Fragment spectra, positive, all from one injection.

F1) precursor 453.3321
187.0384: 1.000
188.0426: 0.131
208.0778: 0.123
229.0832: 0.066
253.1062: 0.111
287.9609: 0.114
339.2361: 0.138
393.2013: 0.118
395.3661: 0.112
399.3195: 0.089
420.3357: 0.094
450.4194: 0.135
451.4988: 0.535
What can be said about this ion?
Composition C28H46NaO3+; not identified further. Another ion of the same compound would help confirm this. Observed at 610 s.

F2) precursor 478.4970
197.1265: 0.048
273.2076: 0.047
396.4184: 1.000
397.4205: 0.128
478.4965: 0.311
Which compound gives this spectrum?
Best ion formula, uncertain: C32H64NO+. Estimated probability 0.64. Observed at 607 s.
Fragment ions: 396.4184 C26H54NO+ (C6H10 lost); 478.4965 precursor

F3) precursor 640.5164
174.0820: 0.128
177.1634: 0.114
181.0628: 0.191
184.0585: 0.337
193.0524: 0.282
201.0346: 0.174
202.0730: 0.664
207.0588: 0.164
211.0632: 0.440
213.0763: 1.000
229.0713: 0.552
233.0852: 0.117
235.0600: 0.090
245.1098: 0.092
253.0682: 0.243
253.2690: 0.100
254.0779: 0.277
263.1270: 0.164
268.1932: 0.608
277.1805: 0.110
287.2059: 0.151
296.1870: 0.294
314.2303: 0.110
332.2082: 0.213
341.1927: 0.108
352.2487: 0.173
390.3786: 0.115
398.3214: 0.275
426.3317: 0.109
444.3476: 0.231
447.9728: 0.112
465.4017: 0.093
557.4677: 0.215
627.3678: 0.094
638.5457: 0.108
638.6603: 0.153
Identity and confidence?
Best ion formula, uncertain: C37H70NO7+. A better scan would help confirm this. Observed at 619 s.

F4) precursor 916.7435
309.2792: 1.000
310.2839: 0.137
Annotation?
Best ion formula, uncertain: C52H102NO11+. Estimated probability 0.65. Observed at 612 s.
Possible structures for C52H98O11 [M+NH4]+ (probability): CCCCCCCCC=CCCCCCCCC(=O)OCCOCCOCCOCCOCCOCCOCCOCCOC(=O)CCCCCCCC=CCCCCCCCC (in silico) 0.22; none of these 0.78
Fragment ions: 309.2792 C20H37O2+

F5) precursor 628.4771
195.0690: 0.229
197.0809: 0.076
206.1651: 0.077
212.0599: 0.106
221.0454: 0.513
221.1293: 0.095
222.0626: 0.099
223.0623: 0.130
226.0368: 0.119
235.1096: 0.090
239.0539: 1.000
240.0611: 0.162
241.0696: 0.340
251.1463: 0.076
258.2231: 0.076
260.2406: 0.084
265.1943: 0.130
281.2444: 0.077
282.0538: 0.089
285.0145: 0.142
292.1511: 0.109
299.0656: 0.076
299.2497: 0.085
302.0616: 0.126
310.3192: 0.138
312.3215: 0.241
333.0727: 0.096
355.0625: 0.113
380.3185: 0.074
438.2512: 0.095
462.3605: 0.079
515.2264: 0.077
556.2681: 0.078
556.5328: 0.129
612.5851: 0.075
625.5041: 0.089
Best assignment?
Best ion formula, uncertain: C35H66NO8+. A better scan would help confirm this. Observed at 609 s.

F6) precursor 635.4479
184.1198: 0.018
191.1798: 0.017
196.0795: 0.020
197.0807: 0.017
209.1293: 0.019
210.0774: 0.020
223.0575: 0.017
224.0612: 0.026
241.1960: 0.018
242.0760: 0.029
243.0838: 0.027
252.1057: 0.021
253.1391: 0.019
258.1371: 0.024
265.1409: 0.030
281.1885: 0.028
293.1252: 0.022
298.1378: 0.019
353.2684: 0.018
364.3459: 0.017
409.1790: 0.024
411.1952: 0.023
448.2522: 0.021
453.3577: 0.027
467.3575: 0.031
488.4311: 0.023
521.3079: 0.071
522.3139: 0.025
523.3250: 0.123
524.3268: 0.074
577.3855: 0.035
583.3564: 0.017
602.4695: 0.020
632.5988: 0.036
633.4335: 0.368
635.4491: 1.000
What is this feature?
Best ion formula, uncertain: C35H64NaO8+. Another ion of the same compound would help confirm this. Observed at 611 s.

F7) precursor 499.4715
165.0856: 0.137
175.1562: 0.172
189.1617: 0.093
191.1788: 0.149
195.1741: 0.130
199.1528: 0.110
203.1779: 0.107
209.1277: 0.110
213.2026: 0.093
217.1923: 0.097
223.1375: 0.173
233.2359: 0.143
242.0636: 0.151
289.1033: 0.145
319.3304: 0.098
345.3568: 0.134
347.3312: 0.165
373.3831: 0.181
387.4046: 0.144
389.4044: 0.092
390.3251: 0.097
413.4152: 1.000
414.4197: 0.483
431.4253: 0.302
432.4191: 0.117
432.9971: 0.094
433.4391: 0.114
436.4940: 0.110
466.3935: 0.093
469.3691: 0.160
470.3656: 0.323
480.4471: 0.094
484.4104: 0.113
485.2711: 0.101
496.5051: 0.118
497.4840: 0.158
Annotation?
Best ion formula, uncertain: C31H63O4+. Some main peaks are unassigned, so the spectrum may be mixed. Observed at 617 s.

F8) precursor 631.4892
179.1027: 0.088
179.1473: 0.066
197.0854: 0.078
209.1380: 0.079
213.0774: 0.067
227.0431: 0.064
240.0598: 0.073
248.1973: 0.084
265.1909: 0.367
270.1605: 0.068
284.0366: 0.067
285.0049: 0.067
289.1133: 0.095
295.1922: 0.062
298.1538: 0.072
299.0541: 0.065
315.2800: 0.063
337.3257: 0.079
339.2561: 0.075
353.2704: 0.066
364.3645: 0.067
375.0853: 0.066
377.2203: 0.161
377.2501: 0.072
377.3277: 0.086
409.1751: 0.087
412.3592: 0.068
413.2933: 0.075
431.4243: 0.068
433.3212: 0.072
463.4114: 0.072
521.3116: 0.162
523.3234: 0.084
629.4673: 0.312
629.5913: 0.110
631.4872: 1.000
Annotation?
Best ion formula, uncertain: C37H68NaO6+. Another ion of the same compound would help confirm this. Observed at 617 s.

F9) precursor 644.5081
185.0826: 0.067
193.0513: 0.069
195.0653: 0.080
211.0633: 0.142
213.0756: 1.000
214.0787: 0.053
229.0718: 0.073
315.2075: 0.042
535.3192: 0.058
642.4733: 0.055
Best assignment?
Best ion formula, uncertain: C36H70NO8+. A better scan would help confirm this. Estimated probability 0.69. Observed at 619 s.
Fragment ions: 195.0653 C10H11O4+; 213.0756 C10H13O5+

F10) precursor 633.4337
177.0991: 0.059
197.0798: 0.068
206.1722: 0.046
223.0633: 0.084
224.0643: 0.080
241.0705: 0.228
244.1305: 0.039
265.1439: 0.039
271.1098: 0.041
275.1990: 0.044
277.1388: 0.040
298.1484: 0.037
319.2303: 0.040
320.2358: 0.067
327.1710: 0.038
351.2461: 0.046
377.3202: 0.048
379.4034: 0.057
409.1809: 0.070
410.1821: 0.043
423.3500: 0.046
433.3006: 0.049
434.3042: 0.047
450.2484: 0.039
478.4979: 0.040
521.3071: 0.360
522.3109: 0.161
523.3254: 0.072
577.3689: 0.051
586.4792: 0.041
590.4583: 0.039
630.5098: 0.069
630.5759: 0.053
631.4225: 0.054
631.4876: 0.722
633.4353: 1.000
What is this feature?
Best ion formula, uncertain: C35H62NaO8+. Observed at 614 s.

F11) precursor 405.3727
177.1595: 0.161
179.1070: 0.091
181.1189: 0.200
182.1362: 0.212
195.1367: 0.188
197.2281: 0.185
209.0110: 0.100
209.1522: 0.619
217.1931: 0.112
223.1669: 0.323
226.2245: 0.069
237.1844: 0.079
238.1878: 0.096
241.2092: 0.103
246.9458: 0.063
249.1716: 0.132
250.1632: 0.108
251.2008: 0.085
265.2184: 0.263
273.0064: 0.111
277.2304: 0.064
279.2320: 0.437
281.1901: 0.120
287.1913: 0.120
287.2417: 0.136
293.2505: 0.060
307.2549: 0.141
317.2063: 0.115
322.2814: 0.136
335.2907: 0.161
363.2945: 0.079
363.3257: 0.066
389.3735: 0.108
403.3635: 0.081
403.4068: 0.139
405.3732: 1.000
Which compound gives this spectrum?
Composition C27H49O2+; not identified further. A better scan would help confirm this. Observed at 615 s.

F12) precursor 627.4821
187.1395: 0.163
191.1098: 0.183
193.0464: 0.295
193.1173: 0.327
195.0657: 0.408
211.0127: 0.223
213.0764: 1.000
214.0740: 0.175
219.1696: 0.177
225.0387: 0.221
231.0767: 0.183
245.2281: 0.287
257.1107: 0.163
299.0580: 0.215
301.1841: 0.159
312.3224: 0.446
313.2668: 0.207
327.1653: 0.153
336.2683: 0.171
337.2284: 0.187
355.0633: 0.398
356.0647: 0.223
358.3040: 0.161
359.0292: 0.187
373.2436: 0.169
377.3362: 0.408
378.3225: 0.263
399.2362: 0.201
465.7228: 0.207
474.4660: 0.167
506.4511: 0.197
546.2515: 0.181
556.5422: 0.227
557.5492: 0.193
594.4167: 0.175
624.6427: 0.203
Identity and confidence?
Best ion formula, uncertain: C36H67O8+. Another ion of the same compound would help confirm this. Some main peaks are unassigned, so the spectrum may be mixed. Observed at 621 s.

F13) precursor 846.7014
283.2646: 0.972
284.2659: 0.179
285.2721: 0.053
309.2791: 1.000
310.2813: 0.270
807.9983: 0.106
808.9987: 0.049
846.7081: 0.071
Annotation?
Best ion formula, uncertain: C48H96NO10+. A better scan would help confirm this. Observed at 616 s.

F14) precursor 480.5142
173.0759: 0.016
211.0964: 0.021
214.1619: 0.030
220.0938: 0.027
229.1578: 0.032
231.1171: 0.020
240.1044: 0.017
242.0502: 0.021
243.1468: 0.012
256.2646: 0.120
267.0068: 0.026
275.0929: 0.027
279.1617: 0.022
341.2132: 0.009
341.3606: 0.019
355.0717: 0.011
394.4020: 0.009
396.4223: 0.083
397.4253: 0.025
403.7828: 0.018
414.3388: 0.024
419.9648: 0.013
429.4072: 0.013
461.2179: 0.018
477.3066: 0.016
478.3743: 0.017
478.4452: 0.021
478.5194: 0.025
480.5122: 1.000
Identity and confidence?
Best ion formula, uncertain: C32H66NO+. Observed at 613 s.

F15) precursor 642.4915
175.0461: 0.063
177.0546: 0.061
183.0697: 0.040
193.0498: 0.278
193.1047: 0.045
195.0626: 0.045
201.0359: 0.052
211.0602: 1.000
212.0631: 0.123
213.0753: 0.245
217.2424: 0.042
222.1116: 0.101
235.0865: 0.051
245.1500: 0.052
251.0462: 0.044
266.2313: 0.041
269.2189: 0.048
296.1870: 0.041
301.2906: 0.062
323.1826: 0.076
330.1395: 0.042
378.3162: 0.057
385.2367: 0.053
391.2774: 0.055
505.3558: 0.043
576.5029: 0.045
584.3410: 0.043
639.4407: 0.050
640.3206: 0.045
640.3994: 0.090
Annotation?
Best ion formula, uncertain: C36H68NO8+. Another ion of the same compound would help confirm this. Estimated probability 0.69. Observed at 624 s.
Fragment ions: 177.0546 C10H9O3+; 193.0498 C10H9O4+; 211.0602 C10H11O5+; 213.0753 C10H13O5+; 222.1116 C12H16NO3+

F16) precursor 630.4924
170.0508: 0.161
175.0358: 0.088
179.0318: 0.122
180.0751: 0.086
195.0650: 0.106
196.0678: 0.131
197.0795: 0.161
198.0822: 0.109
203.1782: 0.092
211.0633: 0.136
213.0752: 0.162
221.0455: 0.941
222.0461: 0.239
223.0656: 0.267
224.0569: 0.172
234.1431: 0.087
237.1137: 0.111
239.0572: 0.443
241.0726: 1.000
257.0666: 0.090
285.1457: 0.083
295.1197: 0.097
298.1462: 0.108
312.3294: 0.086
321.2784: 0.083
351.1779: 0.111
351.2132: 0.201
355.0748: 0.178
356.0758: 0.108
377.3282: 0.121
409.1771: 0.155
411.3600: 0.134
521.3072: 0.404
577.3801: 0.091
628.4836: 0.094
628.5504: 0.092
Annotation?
Best ion formula, uncertain: C35H68NO8+. A better scan would help confirm this. Observed at 612 s.

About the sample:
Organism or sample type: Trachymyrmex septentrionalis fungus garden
Mass spectrometer: maXis
Material: fungus garden
Method: C18 reversed phase, ESI, maXis Q-TOF
Extract: dichloromethane/methanol
Data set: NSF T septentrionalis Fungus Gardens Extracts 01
